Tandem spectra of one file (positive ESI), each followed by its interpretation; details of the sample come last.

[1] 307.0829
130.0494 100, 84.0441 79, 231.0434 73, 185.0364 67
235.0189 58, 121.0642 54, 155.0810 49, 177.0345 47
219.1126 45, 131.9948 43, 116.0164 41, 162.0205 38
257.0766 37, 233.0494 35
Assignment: Small ions: 84.0441 C4H6NO+. No confident formula. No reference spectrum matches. RT 50 s.

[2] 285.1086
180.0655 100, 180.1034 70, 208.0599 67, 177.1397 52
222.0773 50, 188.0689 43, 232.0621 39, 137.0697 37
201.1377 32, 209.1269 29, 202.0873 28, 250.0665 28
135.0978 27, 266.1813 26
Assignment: Composition C12H17N2O6+; not identified further. A better scan would help confirm this. RT 196 s.

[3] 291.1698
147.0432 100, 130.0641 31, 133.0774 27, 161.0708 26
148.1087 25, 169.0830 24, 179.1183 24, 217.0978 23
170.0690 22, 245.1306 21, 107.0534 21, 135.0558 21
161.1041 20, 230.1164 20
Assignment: Candidate ion formulas, none certain: C16H23N2O3+ (63% of fragment height). The first would be C16H22N2O3 as [M+H]+. If C16H23N2O3+: assigned ions: 230.1164 C14H16NO2+, 217.0978 C12H13N2O2+, 179.1183 C10H15N2O+, 161.0708 C9H9N2O+, 147.0432 C9H7O2+, 135.0558 C7H7N2O+, 130.0641 C9H8N+. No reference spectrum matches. RT 251 s.

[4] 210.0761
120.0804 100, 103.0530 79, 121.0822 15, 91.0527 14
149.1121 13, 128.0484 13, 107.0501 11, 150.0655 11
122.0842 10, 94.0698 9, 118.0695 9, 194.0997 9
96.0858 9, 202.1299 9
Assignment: Likely formula C10H11NO4 ([M+H]+, ion C10H12NO4+). Estimated probability 0.78. RT 270 s.
Structure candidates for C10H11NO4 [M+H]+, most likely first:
- 2-(carboxyamino)-3-phenylpropanoic acid, O=C(O)NC(Cc1ccccc1)C(=O)O (0.14)
- other (0.86)
Assigned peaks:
- 103.0530 C8H7+
- 107.0501 C7H7O+
- 120.0804 C8H10N+ loss of C2H2O4
- 128.0484 C9H6N+ loss of CH6O4

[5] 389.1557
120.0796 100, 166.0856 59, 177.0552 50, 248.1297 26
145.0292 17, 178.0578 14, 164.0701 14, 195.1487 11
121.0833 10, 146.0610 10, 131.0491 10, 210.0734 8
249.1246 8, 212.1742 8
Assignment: No confident formula. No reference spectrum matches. RT 271 s.

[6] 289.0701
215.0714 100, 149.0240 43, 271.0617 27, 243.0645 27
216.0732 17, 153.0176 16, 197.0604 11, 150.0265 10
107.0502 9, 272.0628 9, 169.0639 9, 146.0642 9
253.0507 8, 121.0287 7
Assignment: Tentatively Dihydrokaempferol, O=C1c2c(O)cc(O)cc2OC(c2ccc(O)cc2)C1O or a related isomer (C15H12O6, [M+H]+). Estimated probability 0.68. RT 272 s.
Assigned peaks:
- 121.0287 C7H5O2+
- 149.0240 C8H5O3+
- 153.0176 C7H5O4+
- 169.0639 C12H9O+
- 197.0604 C13H9O2+ loss of C2H4O4
- 215.0714 C13H11O3+ loss of C2H2O3
- 243.0645 C14H11O4+ loss of CH2O2
- 253.0507 C15H9O4+ loss of 2 H2O

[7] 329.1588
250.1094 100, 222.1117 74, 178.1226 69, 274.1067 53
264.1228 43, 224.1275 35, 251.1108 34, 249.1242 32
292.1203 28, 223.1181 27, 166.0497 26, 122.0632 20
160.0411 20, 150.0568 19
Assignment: No confident formula. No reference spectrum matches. RT 292 s.

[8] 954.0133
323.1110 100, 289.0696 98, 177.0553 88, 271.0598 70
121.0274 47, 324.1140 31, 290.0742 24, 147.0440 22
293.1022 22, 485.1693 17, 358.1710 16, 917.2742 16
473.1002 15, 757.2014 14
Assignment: No confident formula. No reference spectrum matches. RT 311 s.

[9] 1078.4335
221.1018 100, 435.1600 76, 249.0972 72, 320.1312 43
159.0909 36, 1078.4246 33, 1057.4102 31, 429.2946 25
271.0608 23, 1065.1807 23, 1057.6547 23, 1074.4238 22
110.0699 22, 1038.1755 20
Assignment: Small ions: 159.0909 C10H11N2+. No confident formula. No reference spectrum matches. RT 330 s.

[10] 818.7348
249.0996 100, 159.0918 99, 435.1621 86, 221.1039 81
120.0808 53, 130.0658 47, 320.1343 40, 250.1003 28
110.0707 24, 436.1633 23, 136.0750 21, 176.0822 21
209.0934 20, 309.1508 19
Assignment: Small ions: 130.0658 C9H8N+, 120.0808 C8H10N+. No confident formula. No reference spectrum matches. RT 340 s.

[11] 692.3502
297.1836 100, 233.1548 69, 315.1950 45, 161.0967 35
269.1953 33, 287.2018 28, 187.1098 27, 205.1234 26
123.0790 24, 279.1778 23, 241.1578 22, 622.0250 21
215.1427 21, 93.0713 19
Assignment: Likely formula C32H50O15 ([M+NH4]+, ion C32H54NO15+). A better scan would help confirm this. Estimated probability 0.89. RT 363 s.
Assigned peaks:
- 123.0790 C8H11O+
- 161.0967 C11H13O+
- 205.1234 C13H17O2+
- 215.1427 C15H19O+
- 233.1548 C15H21O2+
- 241.1578 C17H21O+
- 279.1778 C13H27O6+
- 287.2018 C19H27O2+
- 297.1836 C20H25O2+
- 315.1950 C20H27O3+

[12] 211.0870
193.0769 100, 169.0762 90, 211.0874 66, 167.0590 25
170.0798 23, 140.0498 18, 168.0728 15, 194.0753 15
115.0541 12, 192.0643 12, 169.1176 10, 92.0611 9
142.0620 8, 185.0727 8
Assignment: [M+H]+ of C13H10N2O, probably 1-acetyl beta carboline, CC(=O)c1nccc2c1[nH]c1ccccc12. Likely class: Harmala alkaloids. Estimated probability 0.89. RT 407 s.
Structure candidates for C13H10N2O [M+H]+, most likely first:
- 1-acetyl beta carboline, CC(=O)c1nccc2c1[nH]c1ccccc12 (0.89)
- other (0.11)
Assigned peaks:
- 115.0541 C9H7+ loss of C4H4N2O
- 140.0498 C10H6N+ loss of C3H5NO
- 167.0590 C11H7N2+ loss of C2H4O
- 169.0762 C11H9N2+ loss of C2H2O
- 193.0769 C13H9N2+ loss of H2O
- 211.0874 C13H11N2O+ (precursor)

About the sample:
Organism: Solanum tuberosum
Acquired on: maXis Impact
Sample: strain: Mountain Rose; material: potato tuber; flesh color: Red; method: C18 reversed-phase, positive polarity, maXis Impact; treatment: Fries
Project: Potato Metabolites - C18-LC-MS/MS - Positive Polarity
